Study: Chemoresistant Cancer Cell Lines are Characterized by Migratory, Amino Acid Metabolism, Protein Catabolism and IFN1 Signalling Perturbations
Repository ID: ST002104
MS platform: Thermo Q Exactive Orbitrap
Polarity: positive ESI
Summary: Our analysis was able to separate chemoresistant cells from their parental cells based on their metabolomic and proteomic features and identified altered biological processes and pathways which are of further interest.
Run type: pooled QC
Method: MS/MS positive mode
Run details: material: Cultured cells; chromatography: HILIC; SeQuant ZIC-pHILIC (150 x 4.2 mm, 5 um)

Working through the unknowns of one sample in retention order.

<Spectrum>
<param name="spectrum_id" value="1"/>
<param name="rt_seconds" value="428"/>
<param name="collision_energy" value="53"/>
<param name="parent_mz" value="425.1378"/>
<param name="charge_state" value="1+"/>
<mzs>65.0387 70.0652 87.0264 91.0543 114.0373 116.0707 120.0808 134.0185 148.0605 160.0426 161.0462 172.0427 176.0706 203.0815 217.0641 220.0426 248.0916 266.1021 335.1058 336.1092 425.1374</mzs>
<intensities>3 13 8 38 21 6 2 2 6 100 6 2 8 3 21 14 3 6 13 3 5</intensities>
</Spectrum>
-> Ion formula probably C19H25N2O7S+. This spectrum alone may not be enough to confirm it. Estimated probability 0.75.
Fragment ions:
  425.1374 = C19H25N2O7S+ (precursor)
  335.1058 = C16H19N2O4S+
  266.1021 = C13H16NO5+
  220.0426 = C11H10NO2S+
  176.0706 = C10H10NO2+
  160.0426 = C6H10NO2S+
  148.0605 = C5H10NO4+
  116.0707 = C5H10NO2+
  114.0373 = C5H8NS+
  91.0543 = C7H7+
  87.0264 = C4H7S+
  70.0652 = C4H8N+
Candidates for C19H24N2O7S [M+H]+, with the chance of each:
  Furbucillin, CC(C)CC(OC(=O)c1ccco1)C(=O)NC1C(=O)N2C1SC(C)(C)C2C(=O)O 42%
  not listed 58%

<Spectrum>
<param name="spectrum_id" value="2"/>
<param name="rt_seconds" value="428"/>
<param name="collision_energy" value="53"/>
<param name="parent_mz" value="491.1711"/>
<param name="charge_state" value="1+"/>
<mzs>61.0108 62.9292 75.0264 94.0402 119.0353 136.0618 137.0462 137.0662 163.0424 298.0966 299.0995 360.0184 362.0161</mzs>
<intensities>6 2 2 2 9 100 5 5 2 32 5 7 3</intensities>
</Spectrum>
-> Ranked ion formulas (unconfirmed): C21H27N6O6S+ (score 0.17, explains 81%). Small ions: 136.0618 C5H6N5+, 119.0353 C5H3N4+.

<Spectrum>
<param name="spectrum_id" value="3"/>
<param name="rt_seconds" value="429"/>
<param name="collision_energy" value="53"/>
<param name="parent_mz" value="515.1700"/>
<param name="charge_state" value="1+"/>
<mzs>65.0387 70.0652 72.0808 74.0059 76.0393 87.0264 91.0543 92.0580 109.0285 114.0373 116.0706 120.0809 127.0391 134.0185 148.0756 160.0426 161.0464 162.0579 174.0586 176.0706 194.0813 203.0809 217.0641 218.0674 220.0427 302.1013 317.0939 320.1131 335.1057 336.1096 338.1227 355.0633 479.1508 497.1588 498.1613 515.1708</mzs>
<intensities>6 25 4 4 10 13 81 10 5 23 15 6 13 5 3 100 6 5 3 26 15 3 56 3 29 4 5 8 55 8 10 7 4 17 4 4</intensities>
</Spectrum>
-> Ranked ion formulas (unconfirmed): C22H31N2O10S+ (score 0.34, explains 97%). Losses from the precursor: H2O to 497.1588. Small ions: 127.0391 C6H7O3+, 120.0809 C8H10N+, 116.0706 C5H10NO2+, 109.0285 C6H5O2+, 91.0543 C7H7+, 76.0393 C2H6NO2+, 70.0652 C4H8N+, 65.0387 C5H5+.

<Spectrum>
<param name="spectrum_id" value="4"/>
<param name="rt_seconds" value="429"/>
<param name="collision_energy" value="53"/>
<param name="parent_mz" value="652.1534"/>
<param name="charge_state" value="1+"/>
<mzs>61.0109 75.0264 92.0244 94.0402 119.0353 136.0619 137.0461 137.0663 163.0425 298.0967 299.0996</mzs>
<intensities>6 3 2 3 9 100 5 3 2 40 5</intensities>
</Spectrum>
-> Small ions: 136.0619 C5H6N5+, 119.0353 C5H3N4+.

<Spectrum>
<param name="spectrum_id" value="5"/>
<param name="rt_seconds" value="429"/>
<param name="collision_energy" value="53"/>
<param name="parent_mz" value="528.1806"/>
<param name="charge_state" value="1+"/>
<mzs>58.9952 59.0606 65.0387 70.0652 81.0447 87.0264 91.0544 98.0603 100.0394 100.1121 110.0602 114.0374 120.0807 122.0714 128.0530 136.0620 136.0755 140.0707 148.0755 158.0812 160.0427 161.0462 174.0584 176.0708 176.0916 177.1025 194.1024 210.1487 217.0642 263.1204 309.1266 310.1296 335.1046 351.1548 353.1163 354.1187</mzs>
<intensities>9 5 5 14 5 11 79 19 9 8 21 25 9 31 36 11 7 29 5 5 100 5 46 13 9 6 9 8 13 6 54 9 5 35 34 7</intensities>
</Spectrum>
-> Small ions: 158.0812 C7H12NO3+, 148.0755 C9H10NO+, 140.0707 C7H10NO2+, 136.0755 C8H10NO+, 136.0620 C5H6N5+, 122.0714 C6H8N3+, 120.0807 C8H10N+, 110.0602 C6H8NO+, 100.1121 C6H14N+, 100.0394 C4H6NO2+, 98.0603 C5H8NO+, 91.0544 C7H7+, 81.0447 C4H5N2+, 70.0652 C4H8N+, 65.0387 C5H5+, 59.0606 C2H7N2+.

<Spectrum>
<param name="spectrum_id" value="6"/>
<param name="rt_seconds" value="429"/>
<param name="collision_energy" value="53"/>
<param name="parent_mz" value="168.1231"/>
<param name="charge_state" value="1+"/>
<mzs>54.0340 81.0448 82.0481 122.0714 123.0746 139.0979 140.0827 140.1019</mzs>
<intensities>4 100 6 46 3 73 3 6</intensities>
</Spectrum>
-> Small ions: 139.0979 C6H11N4+, 122.0714 C6H8N3+, 81.0448 C4H5N2+. The spectrum may be mixed.

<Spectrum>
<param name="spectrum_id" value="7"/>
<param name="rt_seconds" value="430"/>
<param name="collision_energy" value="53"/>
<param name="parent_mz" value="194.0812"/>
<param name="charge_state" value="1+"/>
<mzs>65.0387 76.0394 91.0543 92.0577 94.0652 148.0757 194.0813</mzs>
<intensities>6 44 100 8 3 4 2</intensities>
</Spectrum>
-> Tentatively Phenylacetylglycine, O=C(O)CNC(=O)Cc1ccccc1 or a related isomer (C10H11NO3, [M+H]+). Likely class: Carboxylic acids and derivatives. Estimated probability 0.66.
Fragment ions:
  194.0813 = C10H12NO3+ (precursor)
  91.0543 = C7H7+
  76.0394 = C2H6NO2+
  65.0387 = C5H5+
Candidates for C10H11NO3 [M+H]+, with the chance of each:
  Phenylacetylglycine, O=C(O)CNC(=O)Cc1ccccc1 46%
  not listed 54%

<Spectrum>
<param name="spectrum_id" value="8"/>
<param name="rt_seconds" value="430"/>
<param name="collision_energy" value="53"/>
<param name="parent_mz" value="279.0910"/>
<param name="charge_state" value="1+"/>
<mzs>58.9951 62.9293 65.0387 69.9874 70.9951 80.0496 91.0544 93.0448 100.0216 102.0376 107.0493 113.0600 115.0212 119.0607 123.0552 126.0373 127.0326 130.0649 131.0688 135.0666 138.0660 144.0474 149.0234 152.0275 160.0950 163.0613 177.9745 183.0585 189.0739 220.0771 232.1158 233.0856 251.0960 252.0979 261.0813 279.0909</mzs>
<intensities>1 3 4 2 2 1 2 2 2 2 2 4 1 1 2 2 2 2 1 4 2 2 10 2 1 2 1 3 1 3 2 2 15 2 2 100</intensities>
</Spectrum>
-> Losses from the precursor: H2O to 261.0813, CO to 251.0960, CH2O2 to 233.0856. Small ions: 163.0613 C7H7N4O+, 138.0660 C6H8N3O+, 135.0666 C6H7N4+, 130.0649 C9H8N+, 123.0552 C6H7N2O+, 119.0607 C7H7N2+, 113.0600 C6H9O2+, 107.0493 C7H7O+, 93.0448 C5H5N2+, 91.0544 C7H7+, 80.0496 C5H6N+, 65.0387 C5H5+.

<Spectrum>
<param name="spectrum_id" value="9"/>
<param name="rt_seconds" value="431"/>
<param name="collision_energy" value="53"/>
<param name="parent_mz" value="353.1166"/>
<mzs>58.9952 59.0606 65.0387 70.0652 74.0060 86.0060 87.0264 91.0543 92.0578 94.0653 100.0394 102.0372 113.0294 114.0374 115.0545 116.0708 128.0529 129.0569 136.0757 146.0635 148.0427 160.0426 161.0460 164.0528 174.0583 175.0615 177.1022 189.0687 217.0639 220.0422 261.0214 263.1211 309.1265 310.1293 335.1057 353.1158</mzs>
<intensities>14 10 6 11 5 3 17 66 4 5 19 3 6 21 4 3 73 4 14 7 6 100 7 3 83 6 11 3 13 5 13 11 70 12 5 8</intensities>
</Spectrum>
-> [M+H]+ of C16H20N2O5S; best candidate, uncertain: Benzylpenicilloic acid, CC1(C)SC(C(NC(=O)Cc2ccccc2)C(=O)O)NC1C(=O)O. Likely class: Carboxylic acids and derivatives. Estimated probability 0.69.
Fragment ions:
  353.1158 = C16H21N2O5S+ (precursor)
  335.1057 = C16H19N2O4S+
  309.1265 = C15H21N2O3S+
  263.1211 = C14H19N2OS+
  261.0214 = C13H9O4S+
  220.0422 = C11H10NO2S+
  217.0639 = C8H13N2O3S+
  177.1022 = C10H13N2O+
  174.0583 = C7H12NO2S+
  160.0426 = C6H10NO2S+
  148.0427 = C5H10NO2S+
  146.0635 = C6H12NOS+
  136.0757 = C8H10NO+
  128.0529 = C6H10NS+
  114.0374 = C5H8NS+
  100.0394 = C4H6NO2+
  94.0653 = C6H8N+
  91.0543 = C7H7+
  87.0264 = C4H7S+
  74.0060 = C2H4NS+
  70.0652 = C4H8N+
  65.0387 = C5H5+
  59.0606 = C2H7N2+
  58.9952 = C2H3S+
Candidates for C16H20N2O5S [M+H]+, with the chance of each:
  Benzylpenicilloic acid, CC1(C)SC(C(NC(=O)Cc2ccccc2)C(=O)O)NC1C(=O)O 69%
  CC1(C)C(C(=O)O)N2C(=O)C(NC(=O)Cc3ccccc3)C2[SH]1O 7%
  not listed 24%

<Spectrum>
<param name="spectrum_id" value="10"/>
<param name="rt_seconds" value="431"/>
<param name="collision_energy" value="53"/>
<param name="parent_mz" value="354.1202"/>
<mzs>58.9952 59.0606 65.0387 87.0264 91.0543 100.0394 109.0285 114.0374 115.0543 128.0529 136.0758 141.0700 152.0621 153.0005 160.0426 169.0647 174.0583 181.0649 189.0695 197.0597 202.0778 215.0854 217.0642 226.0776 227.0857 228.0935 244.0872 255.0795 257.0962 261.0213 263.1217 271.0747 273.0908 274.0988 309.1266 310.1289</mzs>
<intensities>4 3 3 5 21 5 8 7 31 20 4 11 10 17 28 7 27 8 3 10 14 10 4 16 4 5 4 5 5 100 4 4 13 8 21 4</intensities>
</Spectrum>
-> [M+H]+ of C16H20N2O5S; best candidate, uncertain: Benzylpenicilloic acid, CC1(C)SC(C(NC(=O)Cc2ccccc2)C(=O)O)NC1C(=O)O. Likely class: Carboxylic acids and derivatives. The selected precursor is its M+1 isotope peak. Estimated probability 0.64.

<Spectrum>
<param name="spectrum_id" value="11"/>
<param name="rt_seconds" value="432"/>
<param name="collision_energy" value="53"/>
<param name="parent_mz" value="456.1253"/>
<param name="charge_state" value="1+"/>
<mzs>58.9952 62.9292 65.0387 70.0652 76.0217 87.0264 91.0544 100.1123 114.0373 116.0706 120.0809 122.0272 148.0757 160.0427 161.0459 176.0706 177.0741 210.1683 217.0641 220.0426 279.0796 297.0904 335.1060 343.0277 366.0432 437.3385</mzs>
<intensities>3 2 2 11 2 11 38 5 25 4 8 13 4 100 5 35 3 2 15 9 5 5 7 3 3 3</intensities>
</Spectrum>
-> Likely formula C19H25N3O6S2 ([M+H]+, ion C19H26N3O6S2+). Likely class: Carboxylic acids and derivatives. Estimated probability 0.88.
Fragment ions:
  335.1060 = C16H19N2O4S+
  297.0904 = C13H17N2O4S+
  279.0796 = C13H15N2O3S+
  220.0426 = C11H10NO2S+
  176.0706 = C10H10NO2+
  160.0427 = C6H10NO2S+
  122.0272 = C3H8NO2S+
  120.0809 = C8H10N+
  116.0706 = C5H10NO2+
  114.0373 = C5H8NS+
  100.1123 = C6H14N+
  91.0544 = C7H7+
  87.0264 = C4H7S+
  70.0652 = C4H8N+
Candidates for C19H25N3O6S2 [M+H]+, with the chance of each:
  benzylpenicilloyl-cysteine, CC1(C)SC(C(NC(=O)Cc2ccccc2)C(=O)NC(CS)C(=O)O)NC1C(=O)O 35%
  not listed 65%

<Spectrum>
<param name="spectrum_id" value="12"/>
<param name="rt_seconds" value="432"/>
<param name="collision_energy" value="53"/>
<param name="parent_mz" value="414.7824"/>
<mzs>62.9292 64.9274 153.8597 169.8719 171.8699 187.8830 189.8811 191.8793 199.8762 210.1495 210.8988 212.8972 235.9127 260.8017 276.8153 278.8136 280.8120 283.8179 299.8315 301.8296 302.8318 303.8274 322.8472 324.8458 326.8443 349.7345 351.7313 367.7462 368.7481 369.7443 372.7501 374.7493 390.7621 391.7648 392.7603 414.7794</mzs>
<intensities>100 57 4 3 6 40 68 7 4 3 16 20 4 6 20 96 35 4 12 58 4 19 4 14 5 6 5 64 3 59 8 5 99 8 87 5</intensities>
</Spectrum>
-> Likely inorganic or metal-containing ion. Estimated probability 0.80.

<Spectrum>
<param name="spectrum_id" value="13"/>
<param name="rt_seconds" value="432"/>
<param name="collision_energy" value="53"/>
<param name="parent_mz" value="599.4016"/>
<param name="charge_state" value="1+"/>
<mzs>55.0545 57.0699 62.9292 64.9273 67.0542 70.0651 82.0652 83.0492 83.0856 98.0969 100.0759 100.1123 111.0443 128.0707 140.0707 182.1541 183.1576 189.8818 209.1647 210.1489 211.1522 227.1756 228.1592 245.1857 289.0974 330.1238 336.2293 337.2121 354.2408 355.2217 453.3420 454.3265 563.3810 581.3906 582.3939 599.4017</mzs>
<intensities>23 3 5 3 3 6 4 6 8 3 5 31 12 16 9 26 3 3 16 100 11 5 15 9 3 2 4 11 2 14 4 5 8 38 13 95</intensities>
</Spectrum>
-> Losses from the precursor: H2O to 581.3906. Small ions: 140.0707 C7H10NO2+, 128.0707 C6H10NO2+, 111.0443 C6H7O2+, 100.1123 C6H14N+, 100.0759 C5H10NO+, 83.0856 C6H11+, 83.0492 C5H7O+, 70.0651 C4H8N+, 55.0545 C4H7+.

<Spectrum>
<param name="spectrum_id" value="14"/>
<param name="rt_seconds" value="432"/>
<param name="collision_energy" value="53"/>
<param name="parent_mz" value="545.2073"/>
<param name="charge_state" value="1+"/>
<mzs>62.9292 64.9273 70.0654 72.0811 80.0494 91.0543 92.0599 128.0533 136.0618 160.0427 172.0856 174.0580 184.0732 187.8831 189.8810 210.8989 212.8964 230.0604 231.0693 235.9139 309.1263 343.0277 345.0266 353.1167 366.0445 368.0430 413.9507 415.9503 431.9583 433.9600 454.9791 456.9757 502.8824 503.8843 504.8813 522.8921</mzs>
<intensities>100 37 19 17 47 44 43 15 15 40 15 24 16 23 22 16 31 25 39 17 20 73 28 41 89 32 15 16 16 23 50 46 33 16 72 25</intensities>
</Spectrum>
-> Small ions: 136.0618 C5H6N5+, 91.0543 C7H7+, 80.0494 C5H6N+, 72.0811 C4H10N+, 70.0654 C4H8N+. The spectrum may be mixed.

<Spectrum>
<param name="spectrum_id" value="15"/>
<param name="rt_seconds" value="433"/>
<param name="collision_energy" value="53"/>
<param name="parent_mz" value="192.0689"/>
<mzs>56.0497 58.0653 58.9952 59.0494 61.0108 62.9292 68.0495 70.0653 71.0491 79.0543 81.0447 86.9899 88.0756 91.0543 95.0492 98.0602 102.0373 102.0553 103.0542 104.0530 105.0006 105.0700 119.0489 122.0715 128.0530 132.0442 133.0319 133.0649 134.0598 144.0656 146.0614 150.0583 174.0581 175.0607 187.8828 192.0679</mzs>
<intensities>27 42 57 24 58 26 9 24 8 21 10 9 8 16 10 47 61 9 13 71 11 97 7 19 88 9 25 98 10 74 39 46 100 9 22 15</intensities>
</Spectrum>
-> Likely N-acetyl-dl-methionine, CSCCC(NC(C)=O)C(=O)O (C7H13NO3S, [M+H]+). Likely class: Carboxylic acids and derivatives. Estimated probability 0.82.
Fragment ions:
  192.0679 = C7H14NO3S+ (precursor)
  174.0581 = C7H12NO2S+
  150.0583 = C5H12NO2S+
  144.0656 = C6H10NO3+
  133.0319 = C5H9O2S+ from *C(CCSC)C(=O)O
  128.0530 = C6H10NS+
  105.0006 = C3H5O2S+
  104.0530 = C4H10NS+
  102.0553 = C4H8NO2+
  102.0373 = C4H8NS+
  98.0602 = C5H8NO+
  95.0492 = C6H7O+
  91.0543 = C7H7+
  88.0756 = C4H10NO+
  86.9899 = C3H3OS+
  79.0543 = C6H7+
  71.0491 = C4H7O+
  70.0653 = C4H8N+
  68.0495 = C4H6N+
  61.0108 = C2H5S+
  59.0494 = C3H7O+
  58.9952 = C2H3S+
  58.0653 = C3H8N+
  56.0497 = C3H6N+
Candidates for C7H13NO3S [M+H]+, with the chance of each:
  N-acetyl-dl-methionine, CSCCC(NC(C)=O)C(=O)O 82%
  not listed 18%

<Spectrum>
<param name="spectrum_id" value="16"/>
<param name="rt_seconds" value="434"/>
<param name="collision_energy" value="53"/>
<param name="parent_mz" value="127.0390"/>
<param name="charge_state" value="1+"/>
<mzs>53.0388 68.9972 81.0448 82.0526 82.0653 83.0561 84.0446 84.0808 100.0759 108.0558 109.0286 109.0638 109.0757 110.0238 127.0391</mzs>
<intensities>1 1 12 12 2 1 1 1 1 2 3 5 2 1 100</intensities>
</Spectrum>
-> Losses from the precursor: H2O to 109.0286. Small ions: 109.0286 C6H5O2+, 81.0448 C4H5N2+, 53.0388 C4H5+.
